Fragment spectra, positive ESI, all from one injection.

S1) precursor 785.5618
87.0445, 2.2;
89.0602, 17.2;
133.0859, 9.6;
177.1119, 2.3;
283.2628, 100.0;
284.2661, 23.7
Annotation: [M+H]+ of C40H80O14; a weak lead is CCCCCCCCCCCCCCCC(=O)OCCOCCOCCOCCOCCOCCOCCOCCOCCOCCOCCOCCO or something close to it. RT 344 s.
Candidates for C40H80O14 [M+H]+, with the chance of each: CCCCCCCCCCCCCCCC(=O)OCCOCCOCCOCCOCCOCCOCCOCCOCCOCCOCCOCCO 0.67; none of these 0.33
Peak assignments: 89.0602: C4H9O2+; 283.2628: C18H35O2+

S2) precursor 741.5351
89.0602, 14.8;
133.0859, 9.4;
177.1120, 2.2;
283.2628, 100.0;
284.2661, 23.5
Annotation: [M+H]+ of C38H76O13; probably CCCCCCCCCCCCCCCC(=O)OCCOCCOCCOCCOCCOCCOCCOCCOCCOCCOCCO or a near isomer. RT 345 s.
Candidates for C38H76O13 [M+H]+, with the chance of each: CCCCCCCCCCCCCCCC(=O)OCCOCCOCCOCCOCCOCCOCCOCCOCCOCCOCCO 0.74; none of these 0.26
Peak assignments: 89.0602: C4H9O2+; 283.2628: C18H35O2+

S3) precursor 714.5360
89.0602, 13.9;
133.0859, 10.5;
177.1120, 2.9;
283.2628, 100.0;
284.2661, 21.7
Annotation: [M+NH4]+ of C36H72O12; probably CCCCCCCCCCCCCCCC(=O)OCCOCCOCCOCCOCCOCCOCCOCCOCCOCCO or a near isomer. RT 345 s.
Candidates for C36H72O12 [M+NH4]+, with the chance of each: CCCCCCCCCCCCCCCC(=O)OCCOCCOCCOCCOCCOCCOCCOCCOCCOCCO 0.74; none of these 0.26
Peak assignments: 89.0602: C4H9O2+; 283.2628: C18H35O2+

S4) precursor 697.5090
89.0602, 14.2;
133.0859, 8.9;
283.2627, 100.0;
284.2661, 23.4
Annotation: [M+H]+ of C36H72O12; a weak lead is CCCCCCCCCCCCCCCC(=O)OCCOCCOCCOCCOCCOCCOCCOCCOCCOCCO or something close to it. Class: Fatty Acyls. RT 345 s.
Candidates for C36H72O12 [M+H]+, with the chance of each: CCCCCCCCCCCCCCCC(=O)OCCOCCOCCOCCOCCOCCOCCOCCOCCOCCO 0.64; none of these 0.36
Peak assignments: 89.0602: C4H9O2+; 283.2627: C18H35O2+

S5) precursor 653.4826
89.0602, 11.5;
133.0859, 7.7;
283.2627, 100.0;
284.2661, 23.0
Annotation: [M+H]+ of C34H68O11; a weak lead is CCCCCCCCCCCCCCCC(=O)OCCOCCOCCOCCOCCOCCOCCOCCOCCO or something close to it. RT 346 s.
Candidates for C34H68O11 [M+H]+, with the chance of each: CCCCCCCCCCCCCCCC(=O)OCCOCCOCCOCCOCCOCCOCCOCCOCCO 0.64; none of these 0.36
Peak assignments: 89.0602: C4H9O2+; 283.2627: C18H35O2+

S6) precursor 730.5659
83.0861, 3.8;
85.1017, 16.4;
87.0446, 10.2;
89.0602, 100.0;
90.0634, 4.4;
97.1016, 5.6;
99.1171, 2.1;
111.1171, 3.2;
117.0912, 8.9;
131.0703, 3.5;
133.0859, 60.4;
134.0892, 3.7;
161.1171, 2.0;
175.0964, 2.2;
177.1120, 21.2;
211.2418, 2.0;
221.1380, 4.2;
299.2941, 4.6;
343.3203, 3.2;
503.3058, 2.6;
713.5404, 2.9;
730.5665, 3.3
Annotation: [M+NH4]+ of C37H76O12; a weak lead is CCCCCCCCCCCCCCCOCCOCCOCCOCCOCCOCCOCCOCCOCCOCCOCCO or something close to it. RT 346 s.
Candidates for C37H76O12 [M+NH4]+, with the chance of each: CCCCCCCCCCCCCCCOCCOCCOCCOCCOCCOCCOCCOCCOCCOCCOCCO 0.41; none of these 0.59
Peak assignments: 85.1017: C6H13+; 87.0446: C4H7O2+; 89.0602: C4H9O2+; 97.1016: C7H13+; 117.0912: C6H13O2+; 221.1380: C10H21O5+; 299.2941: C19H39O2+; 730.5665: precursor

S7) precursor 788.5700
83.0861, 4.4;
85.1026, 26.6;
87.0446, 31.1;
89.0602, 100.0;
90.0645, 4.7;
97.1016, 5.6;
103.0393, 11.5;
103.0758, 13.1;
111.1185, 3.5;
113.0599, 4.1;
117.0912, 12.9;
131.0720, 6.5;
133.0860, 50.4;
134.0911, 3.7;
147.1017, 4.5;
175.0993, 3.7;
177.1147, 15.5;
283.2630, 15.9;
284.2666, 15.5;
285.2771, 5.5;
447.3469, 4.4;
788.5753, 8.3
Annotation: Low-mass fragments fit 117.0912 C6H13O2+, 103.0758 C5H11O2+, 103.0393 C4H7O3+, 97.1016 C7H13+, 89.0602 C4H9O2+, 87.0446 C4H7O2+. Possible markers: 89.0602 (polyethylene glycol unit). Formula: undetermined. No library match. RT 346 s.

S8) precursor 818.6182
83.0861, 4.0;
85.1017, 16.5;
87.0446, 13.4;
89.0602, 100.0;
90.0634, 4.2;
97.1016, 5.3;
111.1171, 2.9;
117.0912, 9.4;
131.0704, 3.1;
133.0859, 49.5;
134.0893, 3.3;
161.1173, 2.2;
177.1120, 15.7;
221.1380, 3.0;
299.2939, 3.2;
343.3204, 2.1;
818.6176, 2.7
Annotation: [M+NH4]+ of C41H84O14; a weak lead is CCCCCCCCCCCCCCCOCCOCCOCCOCCOCCOCCOCCOCCOCCOCCOCCOCCOCCO or something close to it. RT 347 s.
Candidates for C41H84O14 [M+NH4]+, with the chance of each: CCCCCCCCCCCCCCCOCCOCCOCCOCCOCCOCCOCCOCCOCCOCCOCCOCCOCCO 0.50; none of these 0.50
Peak assignments: 83.0861: C6H11+; 85.1017: C6H13+; 87.0446: C4H7O2+; 89.0602: C4H9O2+; 97.1016: C7H13+; 117.0912: C6H13O2+; 818.6176: precursor

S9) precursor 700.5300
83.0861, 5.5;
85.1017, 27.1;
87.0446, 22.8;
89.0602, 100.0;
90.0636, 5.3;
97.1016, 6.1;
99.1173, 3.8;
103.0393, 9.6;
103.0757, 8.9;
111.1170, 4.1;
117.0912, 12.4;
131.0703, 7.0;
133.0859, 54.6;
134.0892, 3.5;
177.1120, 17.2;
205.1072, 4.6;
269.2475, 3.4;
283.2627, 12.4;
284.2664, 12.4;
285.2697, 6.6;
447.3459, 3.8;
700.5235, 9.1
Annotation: Low-mass fragments fit 117.0912 C6H13O2+, 103.0757 C5H11O2+, 103.0393 C4H7O3+, 97.1016 C7H13+, 89.0602 C4H9O2+, 87.0446 C4H7O2+, 85.1017 C6H13+, 83.0861 C6H11+. Possible markers: 89.0602 (polyethylene glycol unit). Formula: undetermined. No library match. RT 347 s.

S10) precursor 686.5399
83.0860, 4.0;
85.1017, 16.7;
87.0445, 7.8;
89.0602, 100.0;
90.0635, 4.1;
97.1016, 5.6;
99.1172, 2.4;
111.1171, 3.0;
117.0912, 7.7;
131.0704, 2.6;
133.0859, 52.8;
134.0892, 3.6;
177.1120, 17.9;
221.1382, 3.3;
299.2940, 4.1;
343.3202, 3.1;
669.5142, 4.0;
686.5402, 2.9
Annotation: [M+NH4]+ of C35H72O11; a weak lead is CCCCCCCCCCCCCCCOCCOCCOCCOCCOCCOCCOCCOCCOCCOCCO or something close to it. RT 347 s.
Candidates for C35H72O11 [M+NH4]+, with the chance of each: CCCCCCCCCCCCCCCOCCOCCOCCOCCOCCOCCOCCOCCOCCOCCO 0.63; none of these 0.37
Peak assignments: 83.0860: C6H11+; 85.1017: C6H13+; 87.0445: C4H7O2+; 89.0602: C4H9O2+; 97.1016: C7H13+; 117.0912: C6H13O2+; 299.2940: C19H39O2+; 669.5142: C35H73O11+ (loss of NH3); 686.5402: precursor

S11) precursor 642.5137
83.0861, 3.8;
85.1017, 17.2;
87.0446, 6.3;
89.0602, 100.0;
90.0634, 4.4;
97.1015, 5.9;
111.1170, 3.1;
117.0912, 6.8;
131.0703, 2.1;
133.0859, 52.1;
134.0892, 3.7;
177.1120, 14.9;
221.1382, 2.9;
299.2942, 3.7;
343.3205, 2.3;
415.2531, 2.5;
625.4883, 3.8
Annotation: [M+NH4]+ of C33H68O10; a weak lead is CCCCCCCCCCCCCCCOCCOCCOCCOCCOCCOCCOCCOCCOCCO or something close to it. RT 348 s.
Candidates for C33H68O10 [M+NH4]+, with the chance of each: CCCCCCCCCCCCCCCOCCOCCOCCOCCOCCOCCOCCOCCOCCO 0.52; none of these 0.48
Peak assignments: 85.1017: C6H13+; 87.0446: C4H7O2+; 89.0602: C4H9O2+; 97.1015: C7H13+; 117.0912: C6H13O2+

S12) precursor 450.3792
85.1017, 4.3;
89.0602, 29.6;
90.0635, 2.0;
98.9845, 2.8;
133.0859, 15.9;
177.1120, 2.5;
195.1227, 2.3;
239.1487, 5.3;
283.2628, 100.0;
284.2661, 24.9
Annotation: Ion formula C24H52NO6+; adduct and structure open. Some main peaks are unassigned, so the spectrum may be mixed. RT 348 s.

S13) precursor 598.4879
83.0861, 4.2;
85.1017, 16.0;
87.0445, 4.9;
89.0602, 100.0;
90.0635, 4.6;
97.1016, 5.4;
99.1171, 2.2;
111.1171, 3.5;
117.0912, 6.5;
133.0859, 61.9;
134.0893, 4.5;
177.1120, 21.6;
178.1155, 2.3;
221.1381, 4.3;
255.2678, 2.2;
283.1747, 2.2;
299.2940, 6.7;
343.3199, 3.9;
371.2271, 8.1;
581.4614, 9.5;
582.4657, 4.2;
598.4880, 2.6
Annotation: [M+NH4]+ of C31H64O9; a weak lead is CCCCCCCCCCCCCCCOCCOCCOCCOCCOCCOCCOCCOCCO or something close to it. RT 349 s.
Candidates for C31H64O9 [M+NH4]+, with the chance of each: CCCCCCCCCCCCCCCOCCOCCOCCOCCOCCOCCOCCOCCO 0.68; none of these 0.32
Peak assignments: 83.0861: C6H11+; 85.1017: C6H13+; 87.0445: C4H7O2+; 97.1016: C7H13+; 117.0912: C6H13O2+; 299.2940: C19H39O2+; 371.2271: C16H35O9+; 581.4614: C31H65O9+ (loss of NH3); 598.4880: precursor

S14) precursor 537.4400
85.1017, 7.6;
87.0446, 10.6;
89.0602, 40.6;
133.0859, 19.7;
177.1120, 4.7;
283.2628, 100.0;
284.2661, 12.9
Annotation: Low-mass fragments fit 89.0602 C4H9O2+, 87.0446 C4H7O2+, 85.1017 C6H13+. Possible markers: 89.0602 (polyethylene glycol unit). Formula: undetermined. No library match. RT 350 s.

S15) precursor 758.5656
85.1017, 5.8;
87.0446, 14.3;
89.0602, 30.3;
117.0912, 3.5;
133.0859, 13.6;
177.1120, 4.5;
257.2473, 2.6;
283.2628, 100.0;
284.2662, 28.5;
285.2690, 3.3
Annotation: [M+NH4]+ of C38H76O13; a weak lead is CCCCCCCCCCCCCCCC(=O)OCCOCCOCCOCCOCCOCCOCCOCCOCCOCCOCCO or something close to it. RT 350 s.
Candidates for C38H76O13 [M+NH4]+, with the chance of each: CCCCCCCCCCCCCCCC(=O)OCCOCCOCCOCCOCCOCCOCCOCCOCCOCCOCCO 0.67; none of these 0.33
Peak assignments: 85.1017: C6H13+; 87.0446: C4H7O2+; 89.0602: C4H9O2+; 283.2628: C18H35O2+

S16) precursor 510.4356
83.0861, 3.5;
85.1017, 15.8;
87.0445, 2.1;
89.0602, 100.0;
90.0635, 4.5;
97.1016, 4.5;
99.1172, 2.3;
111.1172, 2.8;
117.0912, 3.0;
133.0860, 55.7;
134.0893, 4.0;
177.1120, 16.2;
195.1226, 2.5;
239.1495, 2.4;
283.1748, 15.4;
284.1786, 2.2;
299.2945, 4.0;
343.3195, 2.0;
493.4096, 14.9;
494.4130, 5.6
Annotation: [M+NH4]+ of C27H56O7; a weak lead is CCCCCCCCCCCCCCCOCCOCCOCCOCCOCCOCCO or something close to it. Class: Organooxygen compounds. RT 350 s.
Candidates for C27H56O7 [M+NH4]+, with the chance of each: CCCCCCCCCCCCCCCOCCOCCOCCOCCOCCOCCO 0.51; none of these 0.49
Peak assignments: 85.1017: C6H13+; 97.1016: C7H13+; 283.1748: C12H27O7+; 493.4096: C27H57O7+ (loss of NH3)

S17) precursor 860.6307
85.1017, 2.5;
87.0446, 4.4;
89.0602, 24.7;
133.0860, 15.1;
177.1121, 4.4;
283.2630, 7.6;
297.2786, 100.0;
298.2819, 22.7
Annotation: C43H90NO15+; most likely C43H86O15 as [M+NH4]+. No structure assigned. RT 350 s.
Candidates for C43H86O15 [M+NH4]+, with the chance of each: CCCCCCCCCCCCCCCCC(=O)OCCOCCOCCOCCOCCOCCOCCOCCOCCOCCOCCOCCOCCO (in silico) 0.18; none of these 0.82
Peak assignments: 87.0446: C4H7O2+; 89.0602: C4H9O2+; 283.2630: C18H35O2+; 297.2786: C19H37O2+

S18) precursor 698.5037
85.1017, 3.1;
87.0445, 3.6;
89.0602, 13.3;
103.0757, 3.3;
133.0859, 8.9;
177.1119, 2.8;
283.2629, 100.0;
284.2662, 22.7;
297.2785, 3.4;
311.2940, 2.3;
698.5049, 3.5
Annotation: Best ion formula, uncertain: C35H72NO12+. RT 350 s.
Candidates for C35H68O12 [M+NH4]+, with the chance of each: CCCCCCCCCCCCCCCC(=O)OCCOCCOCCOCCOCCOCCOCCOCCOCCC(=O)O 0.48; CCCCCCCCCCCCCCCC(=O)OCCOCCOCCOCCOCCOCCOCCOCCOCC(=O)OC 0.09; none of these 0.43
Peak assignments: 89.0602: C4H9O2+; 283.2629: C18H35O2+; 698.5049: precursor

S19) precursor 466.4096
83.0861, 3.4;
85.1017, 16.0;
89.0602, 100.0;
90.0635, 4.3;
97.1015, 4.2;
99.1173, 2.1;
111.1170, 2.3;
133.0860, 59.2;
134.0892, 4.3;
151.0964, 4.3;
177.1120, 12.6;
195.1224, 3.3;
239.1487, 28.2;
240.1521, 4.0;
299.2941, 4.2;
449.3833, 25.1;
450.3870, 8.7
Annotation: [M+NH4]+ of C25H52O6; a weak lead is CCCCCCCCCCCCCCCOCCOCCOCCOCCOCCO or something close to it. Class: Organooxygen compounds. RT 350 s.
Candidates for C25H52O6 [M+NH4]+, with the chance of each: CCCCCCCCCCCCCCCOCCOCCOCCOCCOCCO 0.54; none of these 0.46
Peak assignments: 85.1017: C6H13+; 97.1015: C7H13+; 151.0964: C6H15O4+; 239.1487: C10H23O6+; 449.3833: C25H53O6+ (loss of NH3)

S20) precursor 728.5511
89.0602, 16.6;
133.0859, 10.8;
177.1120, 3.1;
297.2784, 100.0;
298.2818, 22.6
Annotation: C37H78NO12+; most likely C37H74O12 as [M+NH4]+. No structure assigned. RT 351 s.
Candidates for C37H74O12 [M+NH4]+, with the chance of each: CCCCCCCCCCCCCCCCC(=O)OCCOCCOCCOCCOCCOCCOCCOCCOCCOCCO (in silico) 0.19; none of these 0.81
Peak assignments: 89.0602: C4H9O2+; 297.2784: C19H37O2+

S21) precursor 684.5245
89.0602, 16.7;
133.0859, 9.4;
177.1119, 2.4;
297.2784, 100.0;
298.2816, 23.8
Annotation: Low-mass fragments fit 89.0602 C4H9O2+. Possible markers: 89.0602 (polyethylene glycol unit). Tentative formulas, best first: C35H74NO11+ (78% of fragment height). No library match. RT 351 s.

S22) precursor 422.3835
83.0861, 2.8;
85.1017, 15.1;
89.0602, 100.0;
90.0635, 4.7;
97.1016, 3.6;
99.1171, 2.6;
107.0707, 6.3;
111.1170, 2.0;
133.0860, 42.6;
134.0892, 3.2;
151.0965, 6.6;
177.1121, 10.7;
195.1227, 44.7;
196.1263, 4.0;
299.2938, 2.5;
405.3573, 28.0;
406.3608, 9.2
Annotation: [M+NH4]+ of C23H48O5; a weak lead is 2-[2-[2-(2-pentadecoxyethoxy)ethoxy]ethoxy]ethanol, CCCCCCCCCCCCCCCOCCOCCOCCOCCO or something close to it. Class: Organooxygen compounds. RT 351 s.
Candidates for C23H48O5 [M+NH4]+, with the chance of each: 2-[2-[2-(2-pentadecoxyethoxy)ethoxy]ethoxy]ethanol, CCCCCCCCCCCCCCCOCCOCCOCCOCCO 0.53; none of these 0.47
Peak assignments: 85.1017: C6H13+; 107.0707: C4H11O3+; 151.0965: C6H15O4+; 195.1227: C8H19O5+; 405.3573: C23H49O5+ (loss of NH3)

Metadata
Organism: Homo sapiens
Acquired on: Q Exactive
Preparation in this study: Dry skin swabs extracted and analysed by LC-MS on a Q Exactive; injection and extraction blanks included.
Clinical group: pre rupture
Material: skin swab, left hip (dry swab)
Time: 4 days since placement
Project: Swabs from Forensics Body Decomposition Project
